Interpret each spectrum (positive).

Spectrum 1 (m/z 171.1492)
mz 55.0183, height 3
mz 55.0549, height 18, label C4H7+
mz 61.0664, height 2
mz 67.0547, height 4
mz 69.0703, height 4, label C5H9+
mz 72.0450, height 83, label C3H6NO+
mz 83.0861, height 29, label C6H11+
mz 89.0715, height 100, label C3H9N2O+
mz 97.1014, height 6, label C7H13+
mz 100.1125, height 15, label C6H14N+
mz 125.0968, height 6, label C8H13O+
mz 143.0859, height 4
mz 148.9771, height 3
mz 171.1492, height 86, label C9H19N2O+ (precursor)
Call: Likely formula C9H18N2O ([M+H]+, ion C9H19N2O+). tR 4.2 min.
Candidates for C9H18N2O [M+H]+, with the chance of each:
- 28% 3-Cyclohexyl-1,1-dimethylurea, CN(C)C(=O)NC1CCCCC1
- 72% none of these

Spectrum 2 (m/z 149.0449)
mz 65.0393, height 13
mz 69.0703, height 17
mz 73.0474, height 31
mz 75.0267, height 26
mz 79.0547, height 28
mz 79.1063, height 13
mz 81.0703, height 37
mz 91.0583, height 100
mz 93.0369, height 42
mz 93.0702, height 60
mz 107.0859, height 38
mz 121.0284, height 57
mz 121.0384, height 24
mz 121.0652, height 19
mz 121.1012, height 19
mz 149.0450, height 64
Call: Small ions: 79.0547 C6H7+. No formula scored well. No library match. tR 4.2 min.

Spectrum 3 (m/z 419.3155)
mz 57.0705, height 55, label C4H9+
mz 71.0862, height 100, label C5H11+
mz 74.0971, height 8
mz 85.1016, height 51, label C6H13+
mz 107.0492, height 7, label C7H7O+
mz 131.0323, height 5
mz 131.0484, height 5, label C9H7O+
mz 149.0234, height 81, label C8H5O3+
mz 179.9415, height 5
mz 192.0411, height 4
mz 198.0912, height 22
mz 213.2234, height 5
mz 219.7622, height 21
mz 219.7879, height 9
mz 226.0865, height 36
mz 238.1219, height 5
mz 239.1166, height 6
mz 266.9682, height 6
mz 275.8462, height 4
mz 345.1608, height 6
mz 373.1540, height 13
Call: Likely formula C26H42O4 ([M+H]+, ion C26H43O4+). This scan alone may not settle the call. tR 4.2 min.
Candidates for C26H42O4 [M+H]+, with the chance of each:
- 30% Diisononyl phthalate, CC(C)CCCCCCOC(=O)c1ccccc1C(=O)OCCCCCCC(C)C
- 8% Bis(3,5,5-trimethylhexyl) phthalate, CC(CCOC(=O)c1ccccc1C(=O)OCCC(C)CC(C)(C)C)CC(C)(C)C
- 5% Maxacalcitol, C=C1C(=CC=C2CCCC3(C)C2CCC3C(C)OCCC(C)(C)O)CC(O)CC1O
- 3% bis(2,4-dimethylheptyl) benzene-1,2-dicarboxylate, CCCC(C)CC(C)COC(=O)c1ccccc1C(=O)OCC(C)CC(C)CCC
- 3% CC(C)CCCCCCCOC(=O)c1ccccc1C(=O)OCCCCCC(C)C
- 51% none of these

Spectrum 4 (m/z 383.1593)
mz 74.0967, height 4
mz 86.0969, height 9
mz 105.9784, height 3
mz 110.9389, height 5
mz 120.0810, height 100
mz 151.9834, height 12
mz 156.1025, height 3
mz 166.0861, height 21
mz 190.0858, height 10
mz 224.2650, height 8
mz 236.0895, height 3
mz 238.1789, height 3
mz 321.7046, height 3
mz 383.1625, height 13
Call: Small ions: 120.0810 C8H10N+, 86.0969 C5H12N+. No formula scored well. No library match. tR 4.2 min.

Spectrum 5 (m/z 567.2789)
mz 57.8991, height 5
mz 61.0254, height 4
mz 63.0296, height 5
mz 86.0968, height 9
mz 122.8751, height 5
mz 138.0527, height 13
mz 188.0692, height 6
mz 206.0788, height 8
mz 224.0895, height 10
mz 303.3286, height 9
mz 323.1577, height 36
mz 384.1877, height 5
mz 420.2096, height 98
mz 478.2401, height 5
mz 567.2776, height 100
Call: Likely formula C28H40N4O7 ([M+Na]+, ion C28H40N4NaO7+). tR 4.2 min.

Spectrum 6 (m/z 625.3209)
mz 70.0659, height 3
mz 86.0968, height 3
mz 120.0808, height 3
mz 133.8802, height 2
mz 138.0524, height 23, label C5H9NNaO2+
mz 142.0628, height 13, label C8H9NNa+
mz 154.0839, height 4, label C6H13NNaO2+
mz 181.9788, height 2
mz 188.0685, height 11, label C9H11NNaO2+
mz 251.1368, height 11, label C11H20N2NaO3+
mz 255.1456, height 3
mz 271.8414, height 2
mz 284.0888, height 7, label C11H14N3O6+
mz 301.1523, height 48, label C15H22N2NaO3+
mz 302.0992, height 7, label C11H16N3O7+
mz 303.3177, height 2
mz 364.2213, height 4
mz 369.1795, height 6, label C19H26N2NaO4+
mz 369.2557, height 3
mz 397.2213, height 4
mz 398.2048, height 100, label C20H29N3NaO4+
mz 415.1831, height 9, label C17H27N4O8+
mz 459.4475, height 3
mz 459.7169, height 2
mz 465.2867, height 3
mz 511.2895, height 95, label C26H40N4NaO5+
mz 512.2365, height 48, label C25H35N3NaO7+
mz 625.3204, height 99, label C31H46N4NaO8+ (precursor)
Call: Likely formula C31H46N4O8 ([M+Na]+, ion C31H46N4NaO8+). tR 4.2 min.

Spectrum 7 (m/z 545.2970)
mz 55.0548, height 2
mz 70.0658, height 100, label C4H8N+
mz 72.0814, height 43, label C4H10N+
mz 86.0969, height 11, label C5H12N+
mz 130.0652, height 5, label C9H8N+
mz 159.0917, height 2
mz 228.1224, height 2
mz 263.1389, height 46, label C14H19N2O3+
mz 263.1713, height 2
mz 545.2894, height 4
Call: Ion formula probably C28H41N4O7+. tR 4.2 min.

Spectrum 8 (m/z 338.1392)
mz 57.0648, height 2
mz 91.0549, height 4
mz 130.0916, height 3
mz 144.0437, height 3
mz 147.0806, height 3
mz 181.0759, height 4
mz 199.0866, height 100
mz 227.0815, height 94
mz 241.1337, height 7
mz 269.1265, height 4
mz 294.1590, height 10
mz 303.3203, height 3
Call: The ion is C20H20NO4+. This scan alone may not settle the call. Much of the strong signal is not assigned to this ion. tR 4.2 min.

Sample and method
The study covers: Botrytis cinerea, Bacillus subtilis
Instrument: Q Exactive HF
Method: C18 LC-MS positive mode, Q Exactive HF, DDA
Data set: Botrytis-Bacillus - Interaction
